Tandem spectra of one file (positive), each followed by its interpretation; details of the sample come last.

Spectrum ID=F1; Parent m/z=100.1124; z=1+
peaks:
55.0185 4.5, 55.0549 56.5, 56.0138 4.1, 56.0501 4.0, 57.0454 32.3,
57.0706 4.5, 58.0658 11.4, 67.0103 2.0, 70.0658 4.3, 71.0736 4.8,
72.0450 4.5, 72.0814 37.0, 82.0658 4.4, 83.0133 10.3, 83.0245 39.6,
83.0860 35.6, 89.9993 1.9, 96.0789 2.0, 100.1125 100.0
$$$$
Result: Ion C6H14N+, likely [M+H]+ of C6H13N; structure open. Class: Organonitrogen compounds. Estimated probability 0.87. RT 6.8 min.
Possible structures for C6H13N [M+H]+ (probability): Cyclohexylamine, NC1CCCCC1 39%; other 61%
Annotated peaks: 55.0549 C4H7+ (C2H7N lost); 56.0501 C3H6N+ (C3H8 lost); 57.0706 C4H9+ (C2H5N lost); 58.0658 C3H8N+ (C3H6 lost); 70.0658 C4H8N+ (C2H6 lost); 72.0814 C4H10N+ (C2H4 lost); 83.0860 C6H11+ (NH3 lost); 100.1125 precursor

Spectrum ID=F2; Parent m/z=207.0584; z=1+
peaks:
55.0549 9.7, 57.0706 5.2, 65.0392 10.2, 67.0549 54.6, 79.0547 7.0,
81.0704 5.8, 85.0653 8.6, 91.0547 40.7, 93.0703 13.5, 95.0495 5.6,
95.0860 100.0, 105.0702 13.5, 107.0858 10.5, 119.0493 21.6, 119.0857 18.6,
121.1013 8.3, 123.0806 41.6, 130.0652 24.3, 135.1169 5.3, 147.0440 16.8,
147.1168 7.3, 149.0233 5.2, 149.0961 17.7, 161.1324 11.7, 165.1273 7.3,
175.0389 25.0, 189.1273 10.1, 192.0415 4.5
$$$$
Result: The ion is C10H11N2OS+. This scan alone may not settle the call. RT 6.8 min.

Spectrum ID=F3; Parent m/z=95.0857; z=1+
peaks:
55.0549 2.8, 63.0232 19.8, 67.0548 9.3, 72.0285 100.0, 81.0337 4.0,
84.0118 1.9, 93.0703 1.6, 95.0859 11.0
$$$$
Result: Tentative composition C7H11+. Possibly formed in the source. Some main peaks are unassigned, so the spectrum may be mixed. RT 6.8 min.

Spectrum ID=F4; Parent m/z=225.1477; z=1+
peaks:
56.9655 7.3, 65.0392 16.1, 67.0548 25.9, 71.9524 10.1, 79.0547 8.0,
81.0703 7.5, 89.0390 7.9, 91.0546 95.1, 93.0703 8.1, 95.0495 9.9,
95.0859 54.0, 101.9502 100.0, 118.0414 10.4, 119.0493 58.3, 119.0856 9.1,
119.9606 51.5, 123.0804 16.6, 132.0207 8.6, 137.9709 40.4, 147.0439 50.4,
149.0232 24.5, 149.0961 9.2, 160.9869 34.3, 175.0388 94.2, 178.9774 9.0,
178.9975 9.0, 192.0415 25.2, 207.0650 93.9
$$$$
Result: The ion is C13H21O3+. This scan alone may not settle the call. Some main peaks are unassigned, so the spectrum may be mixed. RT 6.8 min.

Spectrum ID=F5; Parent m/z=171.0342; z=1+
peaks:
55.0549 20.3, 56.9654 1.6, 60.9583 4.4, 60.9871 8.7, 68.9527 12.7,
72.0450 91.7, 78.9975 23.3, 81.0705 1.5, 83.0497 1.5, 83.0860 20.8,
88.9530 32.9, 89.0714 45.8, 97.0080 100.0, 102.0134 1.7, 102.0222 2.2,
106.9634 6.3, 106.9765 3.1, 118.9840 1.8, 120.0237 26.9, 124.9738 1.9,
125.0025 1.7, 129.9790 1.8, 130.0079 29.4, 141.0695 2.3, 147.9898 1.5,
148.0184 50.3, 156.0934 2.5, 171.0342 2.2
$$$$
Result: Small ions: 55.0549 C4H7+. Formula: undetermined. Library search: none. RT 6.8 min.

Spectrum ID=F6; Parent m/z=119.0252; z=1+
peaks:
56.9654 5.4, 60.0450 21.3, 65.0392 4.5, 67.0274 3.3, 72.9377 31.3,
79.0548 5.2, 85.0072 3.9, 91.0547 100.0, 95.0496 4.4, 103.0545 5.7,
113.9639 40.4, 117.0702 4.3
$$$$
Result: Formula: undetermined. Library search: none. RT 6.9 min.

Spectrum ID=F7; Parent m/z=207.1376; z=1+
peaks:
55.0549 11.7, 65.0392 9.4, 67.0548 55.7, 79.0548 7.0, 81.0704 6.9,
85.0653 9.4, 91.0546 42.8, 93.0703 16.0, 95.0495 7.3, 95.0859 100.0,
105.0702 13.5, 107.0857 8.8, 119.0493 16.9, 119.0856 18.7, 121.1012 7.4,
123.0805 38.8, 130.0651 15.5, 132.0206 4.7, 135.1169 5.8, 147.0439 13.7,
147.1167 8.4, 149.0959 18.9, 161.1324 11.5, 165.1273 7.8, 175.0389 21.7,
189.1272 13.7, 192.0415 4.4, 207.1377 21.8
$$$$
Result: The ion is C13H19O2+. This scan alone may not settle the call. Estimated probability 0.98. RT 6.9 min.
Annotated peaks: 55.0549 C4H7+ (C9H12O2 lost); 65.0392 C5H5+ (C8H14O2 lost); 67.0548 C5H7+ (C8H12O2 lost); 79.0548 C6H7+ (C7H12O2 lost); 81.0704 C6H9+ (C7H10O2 lost); 85.0653 C5H9O+ (C8H10O lost); 91.0546 C7H7+ (C6H12O2 lost); 93.0703 C7H9+ (C6H10O2 lost); 95.0495 C6H7O+ (C7H12O lost); 95.0859 C7H11+ (C6H8O2 lost); 105.0702 C8H9+ (C5H10O2 lost); 107.0857 C8H11+ (C5H8O2 lost); 119.0493 C8H7O+ (C5H12O lost); 119.0856 C9H11+ (C4H8O2 lost); 121.1012 C9H13+ (C4H6O2 lost); 123.0805 C8H11O+ (C5H8O lost); 135.1169 C10H15+ (C3H4O2 lost); 147.1167 C11H15+ (C2H4O2 lost); 149.0959 C10H13O+ (C3H6O lost); 161.1324 C12H17+ (CH2O2 lost); 165.1273 C11H17O+ (C2H2O lost); 189.1272 C13H17O+ (H2O lost); 207.1377 precursor

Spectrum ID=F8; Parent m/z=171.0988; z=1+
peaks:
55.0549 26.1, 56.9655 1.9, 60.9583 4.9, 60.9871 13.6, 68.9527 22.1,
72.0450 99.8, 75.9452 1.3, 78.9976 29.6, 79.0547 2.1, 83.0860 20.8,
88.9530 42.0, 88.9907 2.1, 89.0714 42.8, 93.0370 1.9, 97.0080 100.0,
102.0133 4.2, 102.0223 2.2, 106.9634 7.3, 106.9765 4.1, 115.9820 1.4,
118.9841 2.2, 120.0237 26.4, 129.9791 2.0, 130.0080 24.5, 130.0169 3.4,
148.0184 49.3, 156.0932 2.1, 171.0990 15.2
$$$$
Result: Tentative composition C7H16NaO3+. This ion alone may not settle the call. Some main peaks are unassigned, so the spectrum may be mixed. RT 6.9 min.

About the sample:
Source: Arabidopsis thaliana
Acquired on: Q Exactive
Preparation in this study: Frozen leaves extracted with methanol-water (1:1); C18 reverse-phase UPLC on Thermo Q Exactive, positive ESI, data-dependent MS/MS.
Extract: methanol-water (1:1)
Genotype: sulfotransferase 2a mutant
Setting: ambient light
Treatment: wounding
Method: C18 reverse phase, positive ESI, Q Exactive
Time: 6 h after wounding
Material: leaves
Dataset: Athaliana WT mutant 0-6h positive mode
